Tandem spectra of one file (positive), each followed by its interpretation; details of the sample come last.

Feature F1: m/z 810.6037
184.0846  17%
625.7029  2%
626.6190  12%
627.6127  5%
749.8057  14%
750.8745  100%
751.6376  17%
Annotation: The ion is C46H85NO8P+. A better scan would help confirm this. Much of the strong signal is not assigned to this ion. Observed at 1251 s.

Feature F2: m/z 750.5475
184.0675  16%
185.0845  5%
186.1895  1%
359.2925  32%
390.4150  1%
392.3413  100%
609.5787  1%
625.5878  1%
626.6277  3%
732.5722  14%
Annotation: Tentative composition C43H77NO7P+. A better scan would help confirm this. Observed at 1260 s.

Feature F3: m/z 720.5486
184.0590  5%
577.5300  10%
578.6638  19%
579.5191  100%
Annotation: Tentative composition C39H77NO8P+. What was isolated is the M+2 isotope of that ion. Observed at 1261 s.

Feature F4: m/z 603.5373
135.0527  8%
137.1060  3%
149.1134  8%
151.1055  4%
163.1115  5%
177.1590  3%
191.2165  2%
209.2430  2%
237.1937  2%
247.2574  20%
265.2534  100% [C18H33O+]
293.3300  2%
303.2825  4%
321.3270  24%
323.3005  2%
511.6031  2%
529.5194  19%
547.6163  3%
Annotation: Tentative composition C39H71O4+. Observed at 1268 s.

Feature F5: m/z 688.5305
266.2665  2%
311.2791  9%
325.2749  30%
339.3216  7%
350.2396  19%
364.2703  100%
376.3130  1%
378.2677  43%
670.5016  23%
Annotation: Tentative composition C38H75NO7P+. A better scan would help confirm this. Observed at 1272 s.

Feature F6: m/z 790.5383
95.0862  1%
120.9668  27%
145.9987  4%
164.0093  49% [C2H8NNaO4P+]
184.0745  28%
185.0781  4%
186.0790  4%
203.1806  2%
341.3070  11% [C21H41O3+]
443.2556  4%
461.2665  2%
463.2245  6% [C23H37NaO6P+]
605.5574  1%
627.5384  28% [C41H71O4+]
649.5206  100%
667.5303  4%
747.4979  15% [C41H73NaO8P+]
790.5330  6% [precursor]
Annotation: Tentative composition C43H78NNaO8P+. Likely class: Glycerophospholipids. A better scan would help confirm this. Observed at 1279 s.

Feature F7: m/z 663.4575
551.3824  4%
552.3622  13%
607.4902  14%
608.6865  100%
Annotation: The ion is C42H64O4P+. A better scan would help confirm this. Much of the strong signal is not assigned to this ion. Observed at 1283 s.

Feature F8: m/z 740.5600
93.0704  2%
95.0861  7% [C7H11+]
97.0654  5% [C6H9O+]
97.1018  4%
109.1018  5% [C8H13+]
120.9668  4%
121.1020  5% [C9H13+]
123.1176  3%
135.1178  4% [C10H15+]
146.9827  100% [C2H5NaO4P+]
164.0094  8% [C2H8NNaO4P+]
279.2701  36% [C19H35O+]
535.5119  24% [C35H67O3+]
557.4939  11% [C35H66NaO3+]
577.5222  6% [C37H69O4+]
599.5045  7%
681.4875  67% [C37H71NaO7P+]
740.5616  9% [precursor]
Annotation: C40H80NNaO7P+; most likely C40H80NO7P as [M+Na]+. No structure assigned. Likely class: Glycerophospholipids. Observed at 1285 s.

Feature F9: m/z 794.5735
91.0547  5% [C7H7+]
93.0703  5% [C7H9+]
95.0861  9% [C7H11+]
97.1017  4%
105.0706  4%
107.0861  3%
109.1018  6% [C8H13+]
119.0862  4% [C9H11+]
121.1020  4%
131.0862  5% [C10H11+]
184.0744  100% [C5H15NO4P+]
252.2702  8% [C17H34N+]
264.2701  69% [C18H34N+]
267.2696  4% [C18H35O+]
282.2808  7% [C18H36NO+]
341.3067  5% [C21H41O3+]
356.2967  4% [C24H38NO+]
653.5539  74% [C43H73O4+]
Annotation: Tentative composition C45H81NO8P+. Observed at 1286 s.

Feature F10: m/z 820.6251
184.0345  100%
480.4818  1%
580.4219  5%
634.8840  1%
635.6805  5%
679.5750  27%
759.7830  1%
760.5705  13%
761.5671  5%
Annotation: Tentative composition C48H87NO7P+. A better scan would help confirm this. Much of the strong signal is not assigned to this ion. Observed at 1288 s.

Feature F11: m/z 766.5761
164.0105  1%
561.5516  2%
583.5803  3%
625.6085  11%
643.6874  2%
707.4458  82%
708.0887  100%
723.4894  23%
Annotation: Tentative composition C44H81NO7P+. A better scan would help confirm this. Much of the strong signal is not assigned to this ion. Observed at 1290 s.

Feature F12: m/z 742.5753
146.9827  25% [C2H5NaO4P+]
537.5274  41% [C35H69O3+]
559.5093  11% [C35H68NaO3+]
683.5027  100% [C37H73NaO7P+]
742.5765  25% [precursor]
Annotation: C40H82NNaO7P+; most likely C40H82NO7P as [M+Na]+. No structure assigned. Likely class: Glycerophospholipids. Observed at 1297 s.

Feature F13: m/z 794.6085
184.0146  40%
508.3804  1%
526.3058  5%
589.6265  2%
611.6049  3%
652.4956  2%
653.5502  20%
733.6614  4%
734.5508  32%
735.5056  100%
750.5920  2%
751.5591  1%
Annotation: Tentative composition C46H85NO7P+. A better scan would help confirm this. Much of the strong signal is not assigned to this ion. Observed at 1305 s.

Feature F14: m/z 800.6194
184.0770  100% [C12H10NO+]
386.3134  3%
415.3594  1%
506.2925  1%
509.3110  1%
517.3723  1%
535.4553  1%
536.4839  1%
637.7106  1%
658.6107  4%
659.6227  7%
676.6801  3%
677.7344  6%
755.7648  3%
756.6942  23%
757.6171  56% [C44H86O7P+]
Annotation: C45H87NO8P+; most likely C45H86NO8P as [M+H]+. No structure assigned. Likely class: Glycerophospholipids. Observed at 1307 s.

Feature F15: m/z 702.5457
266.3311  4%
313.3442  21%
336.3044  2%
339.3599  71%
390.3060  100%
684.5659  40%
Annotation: The ion is C39H77NO7P+. A better scan would help confirm this. Much of the strong signal is not assigned to this ion. Observed at 1312 s.

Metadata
Sample origin: Homo sapiens
Instrument: LTQ Orbitrap Velos
Material: cells
Treatment: viral protein N plasmid
Time: 48 h
Strain: HEK293T
Data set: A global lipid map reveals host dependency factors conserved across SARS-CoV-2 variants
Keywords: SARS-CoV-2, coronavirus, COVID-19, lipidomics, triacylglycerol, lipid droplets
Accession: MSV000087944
